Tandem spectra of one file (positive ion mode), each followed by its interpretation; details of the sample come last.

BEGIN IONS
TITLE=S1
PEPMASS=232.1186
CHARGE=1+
232.119 100 C10H18NO5+ precursor
128.107 94 C7H14NO+
114.066 75
84.081 33 C5H10N+
172.097 25 C8H14NO3+ (C2H4O2 lost)
214.108 24 C10H16NO4+ (H2O lost)
86.096 21 C5H12N+
140.071 21 C7H10NO2+ (C3H8O3 lost)
186.076 21 C8H12NO4+ (C2H6O lost)
70.066 20 C4H8N+
126.092 19 C7H12NO+
186.113 19 C9H16NO3+ (CH2O2 lost)
72.081 17 C4H10N+
129.111 9
100.076 8 C5H10NO+
84.045 8 C4H6NO+
82.065 8 C5H8N+
128.071 8 C6H10NO2+
168.101 7 C9H14NO2+ (CH2O2 + H2O lost)
214.073 7
87.044 7 C4H7O2+
116.071 7
END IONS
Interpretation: Likely formula C10H17NO5 ([M+H]+, ion C10H18NO5+). Elutes at 0.4 min.

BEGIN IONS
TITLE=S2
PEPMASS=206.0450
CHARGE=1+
108.045 100 C6H6NO+ (C4H2O3 lost)
178.050 38 C9H8NO3+ (CO lost)
206.045 33 C10H8NO4+ precursor
160.040 23 C9H6NO2+ (CH2O2 lost)
84.081 21
160.076 21
60.045 21
146.045 20
95.061 19
80.050 19
72.081 17
100.040 10
118.087 7
159.113 7
162.103 7
112.051 7
84.044 6
70.065 6
56.050 6
128.035 6
82.065 6
160.098 6
END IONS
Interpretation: The ion is C10H8NO4+. A better scan would help confirm this. Elutes at 0.4 min.

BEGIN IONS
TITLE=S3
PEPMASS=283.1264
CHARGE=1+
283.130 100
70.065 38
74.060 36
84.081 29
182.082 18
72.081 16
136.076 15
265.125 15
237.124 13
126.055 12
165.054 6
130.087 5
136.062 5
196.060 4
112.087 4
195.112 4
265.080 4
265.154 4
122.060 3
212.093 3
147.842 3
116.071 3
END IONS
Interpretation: Low-mass fragments fit 130.087 C6H12NO2+, 116.071 C5H10NO2+, 112.087 C5H10N3+, 84.081 C5H10N+, 74.060 C3H8NO+, 72.081 C4H10N+, 70.065 C4H8N+. Commonly read as 84.081 (lysine or pipecolate immonium), 70.065 (proline immonium), though other structures fit. No formula scored well. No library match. Elutes at 0.4 min.

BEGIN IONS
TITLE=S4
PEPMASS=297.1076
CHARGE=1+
84.081 100 C5H10N+
297.107 89 C13H17N2O6+ precursor
197.090 40
110.071 32
151.085 26
152.069 24
70.066 23 C4H8N+
130.086 23 C6H12NO2+
150.055 13 C8H8NO2+
86.060 13 C4H8NO+
72.081 13 C4H10N+
181.098 12 C9H13N2O2+
279.098 11 C13H15N2O5+ (H2O lost)
153.103 11 C8H13N2O+
116.071 10 C5H10NO2+
86.097 10 C5H12N+
136.075 10 C8H10NO+
165.055 10 C9H9O3+
280.082 9 C13H14NO6+ (NH3 lost)
279.144 9
182.081 9 C9H12NO3+
94.065 8 C6H8N+
END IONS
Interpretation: [M+H]+ of C13H16N2O6; a weak lead is Aspartyltyrosine, NC(CC(=O)O)C(=O)NC(Cc1ccc(O)cc1)C(=O)O or something close to it. Likely class: Carboxylic acids and derivatives. A better scan would help confirm this. Elutes at 0.5 min.
Chance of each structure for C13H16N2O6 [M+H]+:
  Aspartyltyrosine, NC(CC(=O)O)C(=O)NC(Cc1ccc(O)cc1)C(=O)O: 65%
  something else: 35%

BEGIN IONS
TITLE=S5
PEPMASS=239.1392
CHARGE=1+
102.091 100 C5H12NO+
58.066 44 C3H8N+
140.034 23 C6H6NO3+ (C6H13N lost)
239.139 17 C12H19N2O3+ precursor
150.055 14 C8H8NO2+ (C4H11NO lost)
84.081 11 C5H10N+
194.081 10 C10H12NO3+ (C2H7N lost)
224.091 7
101.060 5 C5H9O2+
222.076 5
221.093 4
136.076 4
179.056 4
176.071 4
178.087 3
70.065 3
END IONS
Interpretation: Likely formula C12H18N2O3 ([M+H]+, ion C12H19N2O3+). A better scan would help confirm this. Elutes at 0.5 min.

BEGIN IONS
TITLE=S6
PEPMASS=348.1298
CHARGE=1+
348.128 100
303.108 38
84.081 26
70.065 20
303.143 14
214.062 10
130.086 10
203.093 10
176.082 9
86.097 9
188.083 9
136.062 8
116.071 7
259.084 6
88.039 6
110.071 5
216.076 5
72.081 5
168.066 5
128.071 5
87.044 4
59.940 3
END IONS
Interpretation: Neutral losses: CH3NO to 303.108, C6H12O6 to 168.066. Low-mass fragments fit 130.086 C6H12NO2+, 116.071 C5H10NO2+, 110.071 C5H8N3+, 88.039 C3H6NO2+, 87.044 C4H7O2+, 86.097 C5H12N+, 84.081 C5H10N+, 72.081 C4H10N+, 70.065 C4H8N+. Commonly read as 86.097 (leucine or isoleucine immonium), 84.081 (lysine or pipecolate immonium), 70.065 (proline immonium), though other structures fit. Candidate ion formulas, none certain: C15H18N5O5+ (score 0.22, explains 90%). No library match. Elutes at 0.5 min.

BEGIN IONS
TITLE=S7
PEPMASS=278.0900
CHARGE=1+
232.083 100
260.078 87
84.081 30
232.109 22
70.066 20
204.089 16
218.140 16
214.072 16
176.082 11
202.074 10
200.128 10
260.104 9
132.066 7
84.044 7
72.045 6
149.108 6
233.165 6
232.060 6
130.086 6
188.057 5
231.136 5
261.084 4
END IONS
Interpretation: Low-mass fragments fit 132.066 C5H10NO3+, 84.081 C5H10N+, 84.044 C4H6NO+, 72.045 C3H6NO+, 70.066 C4H8N+. Commonly read as 84.081 (lysine or pipecolate immonium), 70.066 (proline immonium), though other structures fit. No formula scored well. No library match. Elutes at 0.5 min.

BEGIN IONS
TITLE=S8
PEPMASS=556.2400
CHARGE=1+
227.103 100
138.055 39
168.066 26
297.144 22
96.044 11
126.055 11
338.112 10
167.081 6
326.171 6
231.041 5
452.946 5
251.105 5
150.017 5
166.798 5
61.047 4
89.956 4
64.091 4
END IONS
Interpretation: Low-mass fragments fit 168.066 C8H10NO3+, 126.055 C6H8NO2+. No formula scored well. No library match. Elutes at 0.5 min.

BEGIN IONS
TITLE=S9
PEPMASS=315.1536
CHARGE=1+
160.097 100 C7H14NO3+
84.081 83 C5H10N+
110.060 48 C6H8NO+
100.076 45 C5H10NO+
315.157 41 C14H23N2O6+ precursor
128.070 40 C6H10NO2+
186.092 35 C12H12NO+
70.066 23 C4H8N+
89.060 23 C4H9O2+
130.086 12 C6H12NO2+
116.071 11 C5H10NO2+
59.050 9 C3H7O+
297.143 9 C14H21N2O5+ (H2O lost)
72.081 9 C4H10N+
188.092 8 C8H14NO4+
86.096 6 C5H12N+
223.072 6
114.066 6
209.102 6 C8H17O6+
200.103 5
53.004 4
END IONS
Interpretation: Ion formula probably C14H23N2O6+. Another ion of the same compound would help confirm this. Elutes at 0.5 min.

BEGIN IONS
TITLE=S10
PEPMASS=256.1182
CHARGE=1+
256.119 100 C12H18NO5+ precursor
210.112 52 C11H16NO3+ (CH2O2 lost)
192.101 23
84.081 20 C5H10N+
196.072 20
126.055 19 C6H8NO2+
70.065 11 C4H8N+
239.104 5
110.071 5
238.071 4
128.070 4 C6H10NO2+
210.076 4 C10H12NO4+ (C2H6O lost)
110.060 3 C6H8NO+
157.050 3 C7H9O4+ (C5H9NO lost)
239.141 3
150.102 3
136.076 3 C8H10NO+
149.071 3
212.103 3
220.063 3
152.070 3 C8H10NO2+
82.065 3 C5H8N+
END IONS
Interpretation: Likely formula C12H17NO5 ([M+H]+, ion C12H18NO5+). A better scan would help confirm this. Elutes at 0.5 min.

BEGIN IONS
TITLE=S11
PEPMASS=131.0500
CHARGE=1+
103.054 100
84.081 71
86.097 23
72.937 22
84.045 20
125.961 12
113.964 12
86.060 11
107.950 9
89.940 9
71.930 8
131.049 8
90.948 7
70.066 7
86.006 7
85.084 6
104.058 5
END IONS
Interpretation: Neutral losses: CO to 103.054. Low-mass fragments fit 103.054 C8H7+, 84.081 C5H10N+, 70.066 C4H8N+. Commonly read as 84.081 (lysine or pipecolate immonium), though other structures fit. No formula scored well. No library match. Elutes at 0.5 min.

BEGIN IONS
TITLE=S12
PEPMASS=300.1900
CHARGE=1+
300.191 100 C14H26N3O4+ precursor
84.081 56 C5H10N+
255.171 48 C13H23N2O3+ (CH3NO lost)
70.065 36 C4H8N+
86.097 29 C5H12N+
114.066 16 C4H8N3O+
130.086 13 C6H12NO2+
126.092 11 C7H12NO+
211.108 10 C10H15N2O3+ (C4H11NO lost)
282.134 10
128.070 10 C6H10NO2+
116.071 10 C5H10NO2+
199.108 9 C9H15N2O3+
109.076 9 C6H9N2+
282.099 9
241.155 8 C12H21N2O3+ (C2H5NO lost)
98.097 7 C6H12N+
72.081 7 C4H10N+
183.113 7 C9H15N2O2+
254.151 7 C12H20N3O3+ (C2H6O lost)
218.079 7
170.082 7 C8H12NO3+
END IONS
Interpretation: Ion formula probably C14H26N3O4+. A better scan would help confirm this. Elutes at 0.5 min.

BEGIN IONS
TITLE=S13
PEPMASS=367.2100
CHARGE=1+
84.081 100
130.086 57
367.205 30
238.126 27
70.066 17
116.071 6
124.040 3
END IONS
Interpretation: Low-mass fragments fit 130.086 C6H12NO2+, 116.071 C5H10NO2+, 84.081 C5H10N+, 70.066 C4H8N+. Commonly read as 84.081 (lysine or pipecolate immonium), 70.066 (proline immonium), though other structures fit. No formula scored well. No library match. Elutes at 0.5 min.

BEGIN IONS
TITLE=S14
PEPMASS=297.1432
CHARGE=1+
297.144 100 C14H21N2O5+ precursor
84.081 30 C5H10N+
192.102 14 C11H14NO2+
130.086 9 C6H12NO2+
126.055 8 C6H8NO2+
70.065 7 C4H8N+
255.134 4 C12H19N2O4+ (C2H2O lost)
86.097 3 C5H12N+
210.113 3 C11H16NO3+ (C3H5NO2 lost)
110.071 3
126.092 3 C7H12NO+
250.118 2
186.209 2
86.921 2
134.096 2
88.076 2 C4H10NO+
197.091 2
177.054 2 C10H9O3+
85.084 2
114.066 2
85.065 2 C5H9O+
END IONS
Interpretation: Likely formula C14H20N2O5 ([M+H]+, ion C14H21N2O5+). Likely class: Carboxylic acids and derivatives. A better scan would help confirm this. Elutes at 0.5 min.

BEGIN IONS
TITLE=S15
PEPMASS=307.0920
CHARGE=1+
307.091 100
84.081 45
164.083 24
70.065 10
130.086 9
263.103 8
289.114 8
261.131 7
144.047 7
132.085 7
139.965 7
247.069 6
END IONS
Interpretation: Neutral losses: CO2 to 263.103. Candidate ion formulas, none certain: C14H15N2O6+ (score 0.66, explains 56%). The first would be C14H14N2O6 as [M+H]+. Assuming C14H15N2O6+: fragments: 263.103 C13H15N2O4+, 84.081 C5H10N+, 70.065 C4H8N+. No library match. Elutes at 0.5 min.

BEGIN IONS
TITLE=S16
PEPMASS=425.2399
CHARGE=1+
425.240 100 C20H33N4O6+ precursor
84.081 20 C5H10N+
362.209 14 C19H28N3O4+ (CH5NO2 lost)
380.219 11 C19H30N3O5+ (CH3NO lost)
320.197 10 C17H26N3O3+
191.118 8 C11H15N2O+
70.065 4 C4H8N+
318.218 4 C18H28N3O2+
86.097 3 C5H12N+
130.086 3 C6H12NO2+
296.160 3 C14H22N3O4+
275.174 2 C16H23N2O2+
383.232 2
289.909 2
127.937 2
392.344 2
85.065 2 C5H9O+
END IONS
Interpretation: Likely formula C20H32N4O6 ([M+H]+, ion C20H33N4O6+). Likely class: Carboxylic acids and derivatives. Elutes at 0.5 min.

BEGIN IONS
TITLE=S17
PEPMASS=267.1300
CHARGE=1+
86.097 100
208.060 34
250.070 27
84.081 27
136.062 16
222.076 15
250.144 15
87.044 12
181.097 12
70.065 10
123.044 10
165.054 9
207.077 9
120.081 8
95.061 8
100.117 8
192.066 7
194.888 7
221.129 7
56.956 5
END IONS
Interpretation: Low-mass fragments fit 136.062 C5H6N5+, 95.061 C5H7N2+, 87.044 C4H7O2+, 86.097 C5H12N+, 84.081 C5H10N+, 70.065 C4H8N+. Commonly read as 136.062 (protonated adenine), 86.097 (leucine or isoleucine immonium), 84.081 (lysine or pipecolate immonium), though other structures fit. No formula scored well. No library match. Elutes at 0.6 min.

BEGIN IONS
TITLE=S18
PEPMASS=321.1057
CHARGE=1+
321.106 100 C13H18N2NaO6+ precursor
261.084 61 C11H14N2NaO4+ (C2H4O2 lost)
84.081 9 C5H10N+
186.170 5
86.097 4 C5H12N+
277.189 4
70.066 3 C4H8N+
55.018 3 C3H3O+
END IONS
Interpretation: Ion formula probably C13H18N2NaO6+. A better scan would help confirm this. Elutes at 0.6 min.

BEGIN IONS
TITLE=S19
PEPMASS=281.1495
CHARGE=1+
72.081 100 C4H10N+
281.151 60 C14H21N2O4+ precursor
84.081 34 C5H10N+
136.076 26 C8H10NO+
182.082 21 C9H12NO3+ (C5H9NO lost)
70.066 9 C4H8N+
123.079 7
165.055 7 C9H9O3+
264.086 6
236.092 6 C12H14NO4+ (C2H7N lost)
130.086 6 C6H12NO2+
70.029 5 C3H4NO+
121.860 5
56.910 5
96.018 5
52.036 4
END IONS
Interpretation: [M+H]+ of C14H20N2O4; probably Val-Tyr, CC(C)C(N)C(=O)NC(Cc1ccc(O)cc1)C(=O)O or a near isomer. Likely class: Carboxylic acids and derivatives. Elutes at 0.6 min.
Chance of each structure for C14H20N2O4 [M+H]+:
  Val-Tyr, CC(C)C(N)C(=O)NC(Cc1ccc(O)cc1)C(=O)O: 13%
  something else: 87%

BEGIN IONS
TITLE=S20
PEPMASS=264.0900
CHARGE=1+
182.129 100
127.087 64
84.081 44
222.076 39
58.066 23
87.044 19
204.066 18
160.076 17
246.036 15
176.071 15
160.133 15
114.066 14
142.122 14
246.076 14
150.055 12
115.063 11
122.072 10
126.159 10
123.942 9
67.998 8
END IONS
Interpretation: Low-mass fragments fit 160.133 C8H18NO2+, 87.044 C4H7O2+, 84.081 C5H10N+, 58.066 C3H8N+. Commonly read as 84.081 (lysine or pipecolate immonium), though other structures fit. No formula scored well. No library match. Elutes at 0.6 min.

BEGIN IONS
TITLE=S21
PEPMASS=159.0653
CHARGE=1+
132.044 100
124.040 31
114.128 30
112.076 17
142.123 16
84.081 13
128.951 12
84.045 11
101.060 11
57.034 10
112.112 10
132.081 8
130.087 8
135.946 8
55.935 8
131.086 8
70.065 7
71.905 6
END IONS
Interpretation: Low-mass fragments fit 101.060 C5H9O2+, 84.045 C4H6NO+, 57.034 C3H5O+. No formula scored well. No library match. Elutes at 0.6 min.

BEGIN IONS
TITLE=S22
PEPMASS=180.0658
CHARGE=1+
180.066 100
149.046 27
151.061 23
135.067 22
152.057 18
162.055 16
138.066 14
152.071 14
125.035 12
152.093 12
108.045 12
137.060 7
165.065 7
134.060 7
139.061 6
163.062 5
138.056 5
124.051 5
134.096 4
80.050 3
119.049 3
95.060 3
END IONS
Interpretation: The ion is C9H10NO3+. A better scan would help confirm this. Elutes at 0.6 min.

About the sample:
Sample origin: Mus musculus
Instrument: Q Exactive
Study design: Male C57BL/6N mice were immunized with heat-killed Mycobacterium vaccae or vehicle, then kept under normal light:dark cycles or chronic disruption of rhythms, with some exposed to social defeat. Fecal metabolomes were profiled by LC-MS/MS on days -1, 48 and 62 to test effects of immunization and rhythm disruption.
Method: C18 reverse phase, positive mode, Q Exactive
Social defeat: SD
Strain: C57BL/6N
Time: day -1
Latitude and longitude as deposited: 40.10 N, 107.25 W
Material: feces
Setting: chronic disruption of rhythms
Treatment: vehicle (borate-buffered saline)
Project: ONR Primary - Stool
Tags: GNPS, stool, sleep, metabolomics
